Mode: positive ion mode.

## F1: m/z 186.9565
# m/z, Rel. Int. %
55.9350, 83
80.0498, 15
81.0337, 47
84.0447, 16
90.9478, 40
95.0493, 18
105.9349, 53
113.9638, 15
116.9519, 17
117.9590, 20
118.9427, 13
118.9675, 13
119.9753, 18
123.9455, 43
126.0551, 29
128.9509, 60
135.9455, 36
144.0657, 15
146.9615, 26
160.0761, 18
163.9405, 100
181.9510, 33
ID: Reads as inorganic or metal-containing ion. It comes off at 0.1 min.

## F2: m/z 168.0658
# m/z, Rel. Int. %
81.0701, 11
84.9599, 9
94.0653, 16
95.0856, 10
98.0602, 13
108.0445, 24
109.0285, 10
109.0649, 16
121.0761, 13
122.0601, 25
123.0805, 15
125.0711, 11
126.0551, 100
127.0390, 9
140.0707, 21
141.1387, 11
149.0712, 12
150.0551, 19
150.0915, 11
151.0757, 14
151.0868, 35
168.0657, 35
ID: Likely formula C8H9NO3 ([M+H]+, ion C8H10NO3+). It comes off at 0.1 min.
Fragment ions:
  m/z 81.0701 C6H9+ (loss of C2HNO3)
  m/z 94.0653 C6H8N+ (loss of C2H2O3)
  m/z 98.0602 C5H8NO+ (loss of C3H2O2)
  m/z 108.0445 C6H6NO+ (loss of C2H4O2)
  m/z 109.0285 C6H5O2+ (loss of C2H5NO)
  m/z 109.0649 C7H9O+ (loss of CHNO2)
  m/z 122.0601 C7H8NO+ (loss of CH2O2)
  m/z 126.0551 C6H8NO2+ (loss of C2H2O)
  m/z 127.0390 C6H7O3+ (loss of C2H3N)
  m/z 140.0707 C7H10NO2+ (loss of CO)
  m/z 150.0551 C8H8NO2+ (loss of H2O)
  m/z 168.0657 C8H10NO3+ (precursor)
Chance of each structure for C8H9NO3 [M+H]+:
  22% 3-Hydroxyacetaminophen, CC(=O)Nc1ccc(O)c(O)c1
  78% something else

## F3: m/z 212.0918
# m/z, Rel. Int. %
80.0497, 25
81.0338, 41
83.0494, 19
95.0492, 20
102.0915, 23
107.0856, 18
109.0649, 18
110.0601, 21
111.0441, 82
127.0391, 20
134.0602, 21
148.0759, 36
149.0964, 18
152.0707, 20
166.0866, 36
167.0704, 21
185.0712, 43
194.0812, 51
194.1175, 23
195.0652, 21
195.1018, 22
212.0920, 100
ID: Mass differences fit H2O to 194.0812, CH2O2 to 166.0866, CH2O2 + H2O to 148.0759, C5H8O4 to 80.0497. Low-mass fragments fit 152.0707 C8H10NO2+, 149.0964 C10H13O+, 127.0391 C6H7O3+, 111.0441 C6H7O2+, 110.0601 C6H8NO+, 109.0649 C7H9O+, 107.0856 C8H11+, 102.0915 C5H12NO+, 95.0492 C6H7O+, 83.0494 C5H7O+, 81.0338 C5H5O+, 80.0497 C5H6N+. No formula scored well. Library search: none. It comes off at 0.1 min.

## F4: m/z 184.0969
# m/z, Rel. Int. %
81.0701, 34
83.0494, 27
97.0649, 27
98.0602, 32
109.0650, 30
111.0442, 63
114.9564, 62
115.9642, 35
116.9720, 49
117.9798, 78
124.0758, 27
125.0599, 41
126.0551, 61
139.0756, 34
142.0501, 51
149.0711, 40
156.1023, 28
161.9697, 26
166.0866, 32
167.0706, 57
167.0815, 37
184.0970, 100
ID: Mass differences fit NH3 to 167.0706, H2O to 166.0866, C3H6 to 142.0501, CH3NO to 139.0756. Low-mass fragments fit 156.1023 C8H14NO2+, 142.0501 C6H8NO3+, 126.0551 C6H8NO2+, 125.0599 C7H9O2+, 124.0758 C7H10NO+, 111.0442 C6H7O2+, 109.0650 C7H9O+, 98.0602 C5H8NO+, 97.0649 C6H9O+, 83.0494 C5H7O+, 81.0701 C6H9+. No formula scored well. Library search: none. It comes off at 0.1 min.

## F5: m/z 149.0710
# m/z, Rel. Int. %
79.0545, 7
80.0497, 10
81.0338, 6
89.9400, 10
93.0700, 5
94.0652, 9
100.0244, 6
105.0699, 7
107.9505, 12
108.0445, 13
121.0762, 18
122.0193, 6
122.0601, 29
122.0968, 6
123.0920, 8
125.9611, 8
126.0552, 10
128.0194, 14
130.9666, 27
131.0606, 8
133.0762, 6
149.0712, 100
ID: The ion is C8H9N2O+. It comes off at 0.1 min.

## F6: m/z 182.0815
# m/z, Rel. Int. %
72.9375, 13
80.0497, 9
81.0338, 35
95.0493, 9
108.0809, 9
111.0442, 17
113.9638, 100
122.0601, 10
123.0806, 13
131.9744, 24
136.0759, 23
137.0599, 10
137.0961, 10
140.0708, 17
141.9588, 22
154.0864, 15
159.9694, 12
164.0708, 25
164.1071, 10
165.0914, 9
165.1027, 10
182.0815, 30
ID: The ion is C9H12NO3+. It comes off at 0.1 min.

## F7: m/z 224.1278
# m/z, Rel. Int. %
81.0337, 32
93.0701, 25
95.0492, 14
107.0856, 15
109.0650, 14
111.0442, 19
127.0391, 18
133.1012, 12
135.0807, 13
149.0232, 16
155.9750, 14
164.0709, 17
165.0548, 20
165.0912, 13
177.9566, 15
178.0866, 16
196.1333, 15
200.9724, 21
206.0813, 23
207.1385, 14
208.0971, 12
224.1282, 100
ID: Ion formula probably C12H18NO3+. It comes off at 0.2 min.
Fragment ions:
  m/z 81.0337 C5H5O+ (loss of C7H13NO2)
  m/z 93.0701 C7H9+ (loss of C5H9NO3)
  m/z 95.0492 C6H7O+ (loss of C6H11NO2)
  m/z 107.0856 C8H11+ (loss of C4H7NO3)
  m/z 109.0650 C7H9O+ (loss of C5H9NO2)
  m/z 111.0442 C6H7O2+ (loss of C6H11NO)
  m/z 127.0391 C6H7O3+ (loss of C6H11N)
  m/z 133.1012 C10H13+ (loss of C2H5NO3)
  m/z 135.0807 C9H11O+ (loss of C3H7NO2)
  m/z 164.0709 C9H10NO2+ (loss of C3H8O)
  m/z 165.0548 C9H9O3+ (loss of C3H9N)
  m/z 165.0912 C10H13O2+ (loss of C2H5NO)
  m/z 178.0866 C10H12NO2+ (loss of C2H6O)
  m/z 196.1333 C11H18NO2+ (loss of CO)
  m/z 208.0971 C11H14NO3+ (loss of CH4)
  m/z 224.1282 C12H18NO3+ (precursor)

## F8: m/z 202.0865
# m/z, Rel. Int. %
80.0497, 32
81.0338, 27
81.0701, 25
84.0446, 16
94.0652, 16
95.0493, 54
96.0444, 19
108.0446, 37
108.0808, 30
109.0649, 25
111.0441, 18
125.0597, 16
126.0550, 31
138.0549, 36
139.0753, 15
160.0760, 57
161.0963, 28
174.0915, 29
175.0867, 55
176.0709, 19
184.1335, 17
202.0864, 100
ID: Ion formula probably C12H12NO2+. It comes off at 0.2 min.
Fragment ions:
  m/z 80.0497 C5H6N+ (loss of C7H6O2)
  m/z 81.0338 C5H5O+ (loss of C7H7NO)
  m/z 81.0701 C6H9+ (loss of C6H3NO2)
  m/z 84.0446 C4H6NO+ (loss of C8H6O)
  m/z 94.0652 C6H8N+ (loss of C6H4O2)
  m/z 95.0493 C6H7O+ (loss of C6H5NO)
  m/z 96.0444 C5H6NO+ (loss of C7H6O)
  m/z 108.0446 C6H6NO+ (loss of C6H6O)
  m/z 109.0649 C7H9O+ (loss of C5H3NO)
  m/z 111.0441 C6H7O2+ (loss of C6H5N)
  m/z 125.0597 C7H9O2+ (loss of C5H3N)
  m/z 126.0550 C6H8NO2+ (loss of C6H4)
  m/z 138.0549 C7H8NO2+ (loss of C5H4)
  m/z 160.0760 C10H10NO+ (loss of C2H2O)
  m/z 174.0915 C11H12NO+ (loss of CO)
  m/z 176.0709 C10H10NO2+ (loss of C2H2)
  m/z 202.0864 C12H12NO2+ (precursor)

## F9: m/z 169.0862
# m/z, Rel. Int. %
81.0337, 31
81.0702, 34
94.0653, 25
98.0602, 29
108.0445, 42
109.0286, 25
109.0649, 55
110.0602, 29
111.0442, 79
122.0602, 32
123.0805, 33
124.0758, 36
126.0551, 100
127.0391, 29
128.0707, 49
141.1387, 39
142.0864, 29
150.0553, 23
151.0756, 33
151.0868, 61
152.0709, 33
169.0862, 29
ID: Ion formula probably C9H13O3+. It comes off at 0.2 min.

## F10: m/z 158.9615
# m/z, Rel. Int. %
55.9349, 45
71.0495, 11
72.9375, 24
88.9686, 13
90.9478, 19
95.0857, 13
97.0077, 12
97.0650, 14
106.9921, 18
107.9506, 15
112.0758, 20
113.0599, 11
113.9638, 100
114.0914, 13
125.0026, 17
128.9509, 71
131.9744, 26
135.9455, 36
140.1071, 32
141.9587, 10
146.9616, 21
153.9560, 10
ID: Reads as inorganic or metal-containing ion. It comes off at 0.2 min.

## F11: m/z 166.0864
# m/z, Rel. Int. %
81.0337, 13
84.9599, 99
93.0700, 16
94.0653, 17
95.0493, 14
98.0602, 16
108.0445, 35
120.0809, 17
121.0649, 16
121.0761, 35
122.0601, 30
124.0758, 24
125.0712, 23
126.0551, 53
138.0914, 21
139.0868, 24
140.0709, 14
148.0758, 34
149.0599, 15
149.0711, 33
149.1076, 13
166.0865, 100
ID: Likely formula C9H11NO2 ([M+H]+, ion C9H12NO2+). It comes off at 0.2 min.
Fragment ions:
  m/z 81.0337 C5H5O+ (loss of C4H7NO)
  m/z 93.0700 C7H9+ (loss of C2H3NO2)
  m/z 94.0653 C6H8N+ (loss of C3H4O2)
  m/z 95.0493 C6H7O+ (loss of C3H5NO)
  m/z 98.0602 C5H8NO+ (loss of C4H4O)
  m/z 108.0445 C6H6NO+ (loss of C3H6O)
  m/z 120.0809 C8H10N+ (loss of CH2O2)
  m/z 121.0649 C8H9O+ (loss of CH3NO)
  m/z 122.0601 C7H8NO+ (loss of C2H4O)
  m/z 124.0758 C7H10NO+ (loss of C2H2O)
  m/z 126.0551 C6H8NO2+ (loss of C3H4)
  m/z 138.0914 C8H12NO+ (loss of CO)
  m/z 140.0709 C7H10NO2+ (loss of C2H2)
  m/z 148.0758 C9H10NO+ (loss of H2O)
  m/z 149.0599 C9H9O2+ (loss of NH3)
  m/z 166.0865 C9H12NO2+ (precursor)

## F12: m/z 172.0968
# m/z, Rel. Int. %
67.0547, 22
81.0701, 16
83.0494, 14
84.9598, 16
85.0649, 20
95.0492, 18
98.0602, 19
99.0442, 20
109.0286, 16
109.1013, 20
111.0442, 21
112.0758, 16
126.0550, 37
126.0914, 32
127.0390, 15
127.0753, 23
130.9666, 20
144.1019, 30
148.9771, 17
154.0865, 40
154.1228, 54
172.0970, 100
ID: The ion is C8H14NO3+. It comes off at 0.3 min.
Fragment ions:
  m/z 67.0547 C5H7+ (loss of C3H7NO3)
  m/z 81.0701 C6H9+ (loss of C2H5NO3)
  m/z 83.0494 C5H7O+ (loss of C3H7NO2)
  m/z 85.0649 C5H9O+ (loss of C3H5NO2)
  m/z 95.0492 C6H7O+ (loss of C2H7NO2)
  m/z 98.0602 C5H8NO+ (loss of C3H6O2)
  m/z 99.0442 C5H7O2+ (loss of C3H7NO)
  m/z 109.0286 C6H5O2+ (loss of C2H9NO)
  m/z 111.0442 C6H7O2+ (loss of C2H7NO)
  m/z 112.0758 C6H10NO+ (loss of C2H4O2)
  m/z 126.0550 C6H8NO2+ (loss of C2H6O)
  m/z 126.0914 C7H12NO+ (loss of CH2O2)
  m/z 127.0390 C6H7O3+ (loss of C2H7N)
  m/z 127.0753 C7H11O2+ (loss of CH3NO)
  m/z 144.1019 C7H14NO2+ (loss of CO)
  m/z 154.0865 C8H12NO2+ (loss of H2O)
  m/z 172.0970 C8H14NO3+ (precursor)

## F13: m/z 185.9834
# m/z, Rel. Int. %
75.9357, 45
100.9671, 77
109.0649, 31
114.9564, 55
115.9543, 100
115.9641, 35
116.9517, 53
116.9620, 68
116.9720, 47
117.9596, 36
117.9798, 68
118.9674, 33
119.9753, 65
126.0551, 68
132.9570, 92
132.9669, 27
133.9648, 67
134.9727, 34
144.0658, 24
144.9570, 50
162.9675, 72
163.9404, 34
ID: Reads as inorganic or metal-containing ion. It comes off at 0.3 min.

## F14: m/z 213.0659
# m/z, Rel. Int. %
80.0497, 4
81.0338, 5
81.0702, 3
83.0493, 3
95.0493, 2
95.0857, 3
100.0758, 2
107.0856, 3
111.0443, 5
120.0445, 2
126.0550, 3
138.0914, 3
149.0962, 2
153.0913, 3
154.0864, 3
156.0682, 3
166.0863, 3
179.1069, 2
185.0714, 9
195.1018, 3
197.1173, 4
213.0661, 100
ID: Likely formula C12H8N2O2 ([M+H]+, ion C12H9N2O2+). It comes off at 0.3 min.

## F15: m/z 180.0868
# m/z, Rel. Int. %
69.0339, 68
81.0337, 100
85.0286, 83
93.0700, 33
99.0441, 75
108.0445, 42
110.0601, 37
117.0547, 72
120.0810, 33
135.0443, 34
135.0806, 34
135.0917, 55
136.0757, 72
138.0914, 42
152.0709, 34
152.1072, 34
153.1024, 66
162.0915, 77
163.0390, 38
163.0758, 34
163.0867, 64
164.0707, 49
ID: The ion is C6H14NO5+. It comes off at 0.3 min.

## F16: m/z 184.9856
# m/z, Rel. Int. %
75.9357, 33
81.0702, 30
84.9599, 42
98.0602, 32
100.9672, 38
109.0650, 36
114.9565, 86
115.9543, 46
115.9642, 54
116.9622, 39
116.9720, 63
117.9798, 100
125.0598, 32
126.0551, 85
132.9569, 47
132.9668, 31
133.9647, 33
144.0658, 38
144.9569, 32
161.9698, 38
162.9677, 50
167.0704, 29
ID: Reads as inorganic or metal-containing ion. This scan alone may not settle the call. It comes off at 0.3 min.

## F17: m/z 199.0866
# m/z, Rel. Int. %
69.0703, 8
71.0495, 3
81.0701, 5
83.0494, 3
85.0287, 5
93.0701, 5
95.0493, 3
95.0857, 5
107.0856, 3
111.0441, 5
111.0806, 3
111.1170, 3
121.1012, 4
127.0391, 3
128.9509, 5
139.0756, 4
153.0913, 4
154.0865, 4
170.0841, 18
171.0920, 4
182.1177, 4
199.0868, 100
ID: Mass differences fit CO to 171.0920. Low-mass fragments fit 171.0920 C11H11N2+, 121.1012 C9H13+, 111.1170 C8H15+, 107.0856 C8H11+, 95.0857 C7H11+, 95.0493 C6H7O+, 93.0701 C7H9+, 81.0701 C6H9+. Formula candidates: C12H11N2O+ (53% of fragment height). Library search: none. It comes off at 0.3 min.

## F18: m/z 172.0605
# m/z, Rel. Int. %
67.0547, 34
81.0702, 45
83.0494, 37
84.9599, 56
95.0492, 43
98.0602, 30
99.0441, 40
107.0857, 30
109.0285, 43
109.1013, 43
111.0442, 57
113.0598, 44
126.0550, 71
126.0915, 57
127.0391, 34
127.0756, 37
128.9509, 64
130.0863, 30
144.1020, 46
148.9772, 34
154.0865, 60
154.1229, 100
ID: Ion formula probably C7H10NO4+. It comes off at 0.4 min.

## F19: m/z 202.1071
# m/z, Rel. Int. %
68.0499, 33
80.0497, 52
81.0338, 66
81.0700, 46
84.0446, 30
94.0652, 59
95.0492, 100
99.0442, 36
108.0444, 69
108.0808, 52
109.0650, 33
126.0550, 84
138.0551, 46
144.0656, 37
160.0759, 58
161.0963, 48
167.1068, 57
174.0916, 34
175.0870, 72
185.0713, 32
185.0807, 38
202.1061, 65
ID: Ion formula probably C9H16NO4+. This scan alone may not settle the call. It comes off at 0.4 min.
Fragment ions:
  m/z 68.0499 C4H6N+ (loss of C5H10O4)
  m/z 80.0497 C5H6N+ (loss of C4H10O4)
  m/z 81.0338 C5H5O+ (loss of C4H11NO3)
  m/z 81.0700 C6H9+ (loss of C3H7NO4)
  m/z 84.0446 C4H6NO+ (loss of C5H10O3)
  m/z 94.0652 C6H8N+ (loss of C3H8O4)
  m/z 95.0492 C6H7O+ (loss of C3H9NO3)
  m/z 99.0442 C5H7O2+ (loss of C4H9NO2)
  m/z 108.0444 C6H6NO+ (loss of C3H10O3)
  m/z 108.0808 C7H10N+ (loss of C2H6O4)
  m/z 109.0650 C7H9O+ (loss of C2H7NO3)
  m/z 126.0550 C6H8NO2+ (loss of C3H8O2)
  m/z 138.0551 C7H8NO2+ (loss of C2H8O2)
  m/z 144.0656 C6H10NO3+ (loss of C3H6O)
  m/z 185.0807 C9H13O4+ (loss of NH3)
  m/z 202.1061 C9H16NO4+ (precursor)

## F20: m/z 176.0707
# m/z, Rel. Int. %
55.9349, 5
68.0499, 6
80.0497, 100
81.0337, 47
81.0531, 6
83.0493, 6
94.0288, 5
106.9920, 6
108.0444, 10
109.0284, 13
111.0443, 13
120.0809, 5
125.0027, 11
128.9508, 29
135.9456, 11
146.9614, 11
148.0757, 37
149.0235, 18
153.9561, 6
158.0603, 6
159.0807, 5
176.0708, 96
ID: Ion formula probably C10H10NO2+. It comes off at 0.5 min.
Fragment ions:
  m/z 68.0499 C4H6N+ (loss of C6H4O2)
  m/z 80.0497 C5H6N+ (loss of C5H4O2)
  m/z 81.0337 C5H5O+ (loss of C5H5NO)
  m/z 83.0493 C5H7O+ (loss of C5H3NO)
  m/z 94.0288 C5H4NO+ (loss of C5H6O)
  m/z 108.0444 C6H6NO+ (loss of C4H4O)
  m/z 109.0284 C6H5O2+ (loss of C4H5N)
  m/z 111.0443 C6H7O2+ (loss of C4H3N)
  m/z 120.0809 C8H10N+ (loss of C2O2)
  m/z 148.0757 C9H10NO+ (loss of CO)
  m/z 158.0603 C10H8NO+ (loss of H2O)
  m/z 176.0708 C10H10NO2+ (precursor)

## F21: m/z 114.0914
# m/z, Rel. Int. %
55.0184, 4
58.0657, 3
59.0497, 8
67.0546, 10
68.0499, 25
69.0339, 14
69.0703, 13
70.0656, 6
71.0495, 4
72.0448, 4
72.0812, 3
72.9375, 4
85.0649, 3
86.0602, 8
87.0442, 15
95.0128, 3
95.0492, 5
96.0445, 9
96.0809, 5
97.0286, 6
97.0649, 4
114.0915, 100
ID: Likely formula C6H11NO ([M+H]+, ion C6H12NO+). It comes off at 0.5 min.
Fragment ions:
  m/z 55.0184 C3H3O+ (loss of C3H9N)
  m/z 58.0657 C3H8N+ (loss of C3H4O)
  m/z 59.0497 C3H7O+ (loss of C3H5N)
  m/z 67.0546 C5H7+ (loss of CH5NO)
  m/z 68.0499 C4H6N+ (loss of C2H6O)
  m/z 69.0339 C4H5O+ (loss of C2H7N)
  m/z 69.0703 C5H9+ (loss of CH3NO)
  m/z 70.0656 C4H8N+ (loss of C2H4O)
  m/z 71.0495 C4H7O+ (loss of C2H5N)
  m/z 72.0448 C3H6NO+ (loss of C3H6)
  m/z 72.0812 C4H10N+ (loss of C2H2O)
  m/z 85.0649 C5H9O+ (loss of CH3N)
  m/z 86.0602 C4H8NO+ (loss of C2H4)
  m/z 96.0809 C6H10N+ (loss of H2O)
  m/z 97.0649 C6H9O+ (loss of NH3)
  m/z 114.0915 C6H12NO+ (precursor)
Chance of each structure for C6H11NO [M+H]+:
  30% Caprolactam, OC1=NCCCCC1
  70% something else

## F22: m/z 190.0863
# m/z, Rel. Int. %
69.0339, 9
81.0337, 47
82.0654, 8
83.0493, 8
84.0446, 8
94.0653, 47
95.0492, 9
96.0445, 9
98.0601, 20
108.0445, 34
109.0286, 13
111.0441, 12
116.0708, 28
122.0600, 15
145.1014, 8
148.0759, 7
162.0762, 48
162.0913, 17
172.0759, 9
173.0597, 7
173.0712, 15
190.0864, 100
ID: Ion formula probably C11H12NO2+. It comes off at 0.5 min.
Fragment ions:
  m/z 69.0339 C4H5O+ (loss of C7H7NO)
  m/z 81.0337 C5H5O+ (loss of C6H7NO)
  m/z 82.0654 C5H8N+ (loss of C6H4O2)
  m/z 83.0493 C5H7O+ (loss of C6H5NO)
  m/z 84.0446 C4H6NO+ (loss of C7H6O)
  m/z 94.0653 C6H8N+ (loss of C5H4O2)
  m/z 95.0492 C6H7O+ (loss of C5H5NO)
  m/z 96.0445 C5H6NO+ (loss of C6H6O)
  m/z 98.0601 C5H8NO+ (loss of C6H4O)
  m/z 108.0445 C6H6NO+ (loss of C5H6O)
  m/z 109.0286 C6H5O2+ (loss of C5H7N)
  m/z 111.0441 C6H7O2+ (loss of C5H5N)
  m/z 122.0600 C7H8NO+ (loss of C4H4O)
  m/z 148.0759 C9H10NO+ (loss of C2H2O)
  m/z 162.0913 C10H12NO+ (loss of CO)
  m/z 172.0759 C11H10NO+ (loss of H2O)
  m/z 173.0597 C11H9O2+ (loss of NH3)
  m/z 190.0864 C11H12NO2+ (precursor)

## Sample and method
Acquired on: Q Exactive
Run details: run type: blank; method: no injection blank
Keywords: Human milk, Breastmilk
